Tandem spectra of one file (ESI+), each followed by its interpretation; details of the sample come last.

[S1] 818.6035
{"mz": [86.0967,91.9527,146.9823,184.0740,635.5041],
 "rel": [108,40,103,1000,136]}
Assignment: Likely formula C48H84NO7P ([M+H]+, ion C48H85NO7P+). Confidence 0.87. Elutes at 570 s. Collision energy 27.5.
Peaks: 184.0740: C5H15NO4P+; 86.0967: C5H12N+

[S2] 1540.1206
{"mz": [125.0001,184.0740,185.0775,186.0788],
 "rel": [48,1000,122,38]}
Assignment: Tentative composition C86H161N2O16P2+. Another ion of the same compound would help confirm this. Confidence 0.73. The spectrum may be mixed. Elutes at 570 s. Collision energy 27.5.
Peaks: 184.0740: C5H15NO4P+; 125.0001: C2H6O4P+

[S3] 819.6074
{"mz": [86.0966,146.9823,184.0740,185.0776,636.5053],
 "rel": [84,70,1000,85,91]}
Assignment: Tentative composition C48H85NO7P+. The selected precursor is its M+1 isotope peak. Confidence 0.52. Elutes at 570 s. Collision energy 27.5.

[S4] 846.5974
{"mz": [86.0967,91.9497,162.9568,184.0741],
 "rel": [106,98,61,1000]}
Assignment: Tentative composition C49H85NO8P+. Confidence 0.82. Elutes at 570 s. Collision energy 27.5.
Peaks: 184.0741: C5H15NO4P+; 86.0967: C5H12N+

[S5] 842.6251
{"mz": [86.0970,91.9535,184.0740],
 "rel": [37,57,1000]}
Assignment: Tentative composition C47H89NO9P+. Elutes at 572 s. Collision energy 27.5.
Peaks: 184.0740: C5H15NO4P+

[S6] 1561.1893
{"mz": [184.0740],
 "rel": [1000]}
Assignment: Tentative composition C86H168N3O16P2+. Elutes at 576 s. Collision energy 27.5.
Peaks: 184.0740: C5H15NO4P+

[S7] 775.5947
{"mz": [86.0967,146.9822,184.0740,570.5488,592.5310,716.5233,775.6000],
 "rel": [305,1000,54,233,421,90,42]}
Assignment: The ion is C42H84N2O8P+. Another ion of the same compound would help confirm this. Much of the strong signal is not assigned to this ion. Elutes at 577 s. Collision energy 27.5.

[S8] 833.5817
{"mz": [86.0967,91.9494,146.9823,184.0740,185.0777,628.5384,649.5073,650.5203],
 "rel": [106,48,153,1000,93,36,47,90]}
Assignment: The ion is C46H84NNaO8P+. The selected precursor is its M+1 isotope peak. Confidence 0.91. Elutes at 577 s. Collision energy 27.5.

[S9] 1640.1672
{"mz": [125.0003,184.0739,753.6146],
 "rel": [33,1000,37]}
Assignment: Tentative composition C94H165N2O16P2+. Elutes at 580 s. Collision energy 27.5.
Peaks: 184.0739: C5H15NO4P+

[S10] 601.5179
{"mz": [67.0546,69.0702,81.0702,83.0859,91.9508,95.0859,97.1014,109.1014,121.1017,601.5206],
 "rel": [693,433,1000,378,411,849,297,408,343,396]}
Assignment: Likely formula C39H70O5 ([M+H-H2O]+, ion C39H69O4+). Confidence 0.90. Elutes at 581 s. Collision energy 27.5.
Peaks: 601.5206: C39H69O4+ (precursor); 121.1017: C9H13+; 109.1014: C8H13+; 97.1014: C7H13+; 95.0859: C7H11+; 83.0859: C6H11+; 81.0702: C6H9+; 69.0702: C5H9+; 67.0546: C5H7+

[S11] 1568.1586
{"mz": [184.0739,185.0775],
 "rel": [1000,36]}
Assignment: Lipid PC 36:3 (C44H82NO8P, [2M+H]+); chains and positions are not fixed. Another ion of the same compound would help confirm this. Confidence 0.91. Elutes at 584 s. Collision energy 27.5.
Peaks: 184.0739: C5H15NO4P+

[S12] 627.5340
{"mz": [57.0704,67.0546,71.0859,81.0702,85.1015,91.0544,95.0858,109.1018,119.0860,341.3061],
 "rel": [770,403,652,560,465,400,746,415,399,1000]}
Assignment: Tentative composition C41H71O4+. Confidence 0.51. Elutes at 590 s. Collision energy 27.5.
Peaks: 341.3061: C21H41O3+; 119.0860: C9H11+; 109.1018: C8H13+; 95.0858: C7H11+; 91.0544: C7H7+; 85.1015: C6H13+; 81.0702: C6H9+; 71.0859: C5H11+; 67.0546: C5H7+; 57.0704: C4H9+

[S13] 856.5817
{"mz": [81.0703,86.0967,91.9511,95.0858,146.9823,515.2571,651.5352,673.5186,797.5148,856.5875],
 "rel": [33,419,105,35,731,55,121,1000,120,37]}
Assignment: Likely formula C48H84NO8P ([M+Na]+, ion C48H84NNaO8P+). Confidence 0.88. Elutes at 590 s. Collision energy 27.5.
Peaks: 856.5875: C48H84NNaO8P+ (precursor); 797.5148: C45H75NaO8P+; 515.2571: C27H41NaO6P+; 146.9823: C2H5NaO4P+; 86.0967: C5H12N+

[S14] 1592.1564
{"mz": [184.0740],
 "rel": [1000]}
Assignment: Tentative composition C90H165N2O16P2+. Elutes at 590 s. Collision energy 27.5.
Peaks: 184.0740: C5H15NO4P+

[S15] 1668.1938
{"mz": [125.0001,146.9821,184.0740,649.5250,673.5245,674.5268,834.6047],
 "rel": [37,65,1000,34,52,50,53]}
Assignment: Lipid PC 40:6 (C48H84NO8P, [2M+H]+); chains and positions are not fixed. Another ion of the same compound would help confirm this. Confidence 0.91. Elutes at 591 s. Collision energy 27.5.
Peaks: 184.0740: C5H15NO4P+

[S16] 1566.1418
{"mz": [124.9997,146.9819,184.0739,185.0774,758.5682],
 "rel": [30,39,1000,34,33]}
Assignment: Tentative composition C86H164N2NaO16P2+. Elutes at 591 s. Collision energy 27.5.

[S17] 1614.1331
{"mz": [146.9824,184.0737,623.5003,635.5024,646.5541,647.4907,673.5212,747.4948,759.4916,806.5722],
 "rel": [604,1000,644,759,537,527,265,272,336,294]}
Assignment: Tentative composition C90H164N2NaO16P2+. Another ion of the same compound would help confirm this. Much of the strong signal is not assigned to this ion. Elutes at 591 s. Collision energy 27.5.

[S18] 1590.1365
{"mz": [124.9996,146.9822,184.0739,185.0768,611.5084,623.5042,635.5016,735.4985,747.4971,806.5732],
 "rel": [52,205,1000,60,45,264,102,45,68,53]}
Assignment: Tentatively the lipid PC 36:3 (C44H82NO8P, [2M+Na]+). Another ion of the same compound would help confirm this. Confidence 0.67. Elutes at 592 s. Collision energy 27.5.
Peaks: 146.9822: C2H5NaO4P+

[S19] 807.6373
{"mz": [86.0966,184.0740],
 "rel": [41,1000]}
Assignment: Likely the lipid SM 42:5;O2 (C47H87N2O6P, [M+H]+). Another ion of the same compound would help confirm this. Confidence 0.89. Elutes at 594 s. Collision energy 27.5.
Peaks: 184.0740: C5H15NO4P+; 86.0966: C5H12N+

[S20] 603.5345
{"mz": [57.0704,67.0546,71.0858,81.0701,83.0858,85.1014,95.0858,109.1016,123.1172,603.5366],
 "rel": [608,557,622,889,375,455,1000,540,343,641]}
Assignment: Likely formula C39H72O5 ([M+H-H2O]+, ion C39H71O4+). Confidence 0.86. Elutes at 594 s. Collision energy 27.5.
Peaks: 603.5366: C39H71O4+ (precursor); 123.1172: C9H15+; 109.1016: C8H13+; 95.0858: C7H11+; 85.1014: C6H13+; 83.0858: C6H11+; 81.0701: C6H9+; 71.0858: C5H11+; 67.0546: C5H7+; 57.0704: C4H9+

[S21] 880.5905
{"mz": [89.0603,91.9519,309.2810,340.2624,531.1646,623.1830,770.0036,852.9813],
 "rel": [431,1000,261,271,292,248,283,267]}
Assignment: Tentative composition C45H87NO13P+. Another ion of the same compound would help confirm this. Much of the strong signal is not assigned to this ion. Elutes at 594 s. Collision energy 27.5.

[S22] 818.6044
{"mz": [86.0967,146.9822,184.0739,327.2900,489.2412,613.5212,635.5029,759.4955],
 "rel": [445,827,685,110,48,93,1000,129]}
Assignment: Likely the lipid PC O-40:7 (C48H84NO7P, [M+H]+). Confidence 0.77. The spectrum may be mixed. Elutes at 594 s. Collision energy 27.5.
Peaks: 613.5212: C40H69O4+; 327.2900: C20H39O3+; 184.0739: C5H15NO4P+; 86.0967: C5H12N+

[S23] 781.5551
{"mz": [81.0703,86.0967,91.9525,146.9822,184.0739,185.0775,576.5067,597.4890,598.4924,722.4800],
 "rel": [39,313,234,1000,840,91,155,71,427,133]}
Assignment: Lipid PC 34:2 (C42H80NO8P, [M+Na]+); chains and positions are not fixed. The selected precursor is its M+1 isotope peak. Confidence 0.92. Elutes at 594 s. Collision energy 27.5.

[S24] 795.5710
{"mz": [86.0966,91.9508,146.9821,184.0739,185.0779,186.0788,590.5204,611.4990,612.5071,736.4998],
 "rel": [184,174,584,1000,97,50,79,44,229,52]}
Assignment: Tentative composition C45H81NO8P+. Elutes at 595 s. Collision energy 27.5.

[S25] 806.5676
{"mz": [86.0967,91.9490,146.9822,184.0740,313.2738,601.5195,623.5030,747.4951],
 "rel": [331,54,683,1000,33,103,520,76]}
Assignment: Tentative composition C44H82NNaO8P+. Confidence 0.60. Elutes at 597 s. Collision energy 27.5.
Peaks: 747.4951: C41H73NaO8P+; 146.9822: C2H5NaO4P+; 86.0967: C5H12N+

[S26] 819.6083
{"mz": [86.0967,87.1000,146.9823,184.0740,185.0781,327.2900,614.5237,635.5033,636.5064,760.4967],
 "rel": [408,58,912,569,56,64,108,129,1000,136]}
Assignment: Tentatively the lipid PC O-40:7 (C48H84NO7P, [M+H]+). The selected precursor is its M+1 isotope peak. Confidence 0.63. The spectrum may be mixed. Elutes at 597 s. Collision energy 27.5.

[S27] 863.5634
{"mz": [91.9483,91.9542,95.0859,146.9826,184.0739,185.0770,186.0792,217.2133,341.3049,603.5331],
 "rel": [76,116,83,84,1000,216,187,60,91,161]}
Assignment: Low-mass fragments fit 95.0859 C7H11+. Elutes at 597 s. Collision energy 27.5.

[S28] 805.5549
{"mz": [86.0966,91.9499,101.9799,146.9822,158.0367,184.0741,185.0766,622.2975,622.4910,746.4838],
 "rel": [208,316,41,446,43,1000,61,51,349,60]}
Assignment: Likely the lipid PC 38:7 (C46H78NO8P, [M+H]+). The selected precursor is its M+1 isotope peak. Confidence 0.87. Elutes at 598 s. Collision energy 27.5.

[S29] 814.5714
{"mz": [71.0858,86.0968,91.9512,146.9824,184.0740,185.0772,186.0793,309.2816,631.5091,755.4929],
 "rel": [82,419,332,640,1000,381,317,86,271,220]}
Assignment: Tentative composition C46H82NNaO7P+. Likely class: Glycerophospholipids. This scan alone may not settle the call. Confidence 0.89. Elutes at 598 s. Collision energy 27.5.
Peaks: 309.2816: C20H37O2+; 146.9824: C2H5NaO4P+; 86.0968: C5H12N+; 71.0858: C5H11+

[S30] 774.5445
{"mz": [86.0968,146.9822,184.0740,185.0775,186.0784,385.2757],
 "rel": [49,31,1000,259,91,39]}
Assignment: The ion is C45H77NO7P+. Likely class: Glycerophospholipids. This scan alone may not settle the call. Confidence 0.97. The spectrum may be mixed. Elutes at 598 s. Collision energy 27.5.
Peaks: 184.0740: C5H15NO4P+; 86.0968: C5H12N+

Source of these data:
Sample origin: Mus musculus
Instrument: Thermo Q Exactive Orbitrap
Sample: treatment: dimethyl fumarate; material: blood plasma; medium: high-fat diet; diet: HFD; sample source: Plasma
Title: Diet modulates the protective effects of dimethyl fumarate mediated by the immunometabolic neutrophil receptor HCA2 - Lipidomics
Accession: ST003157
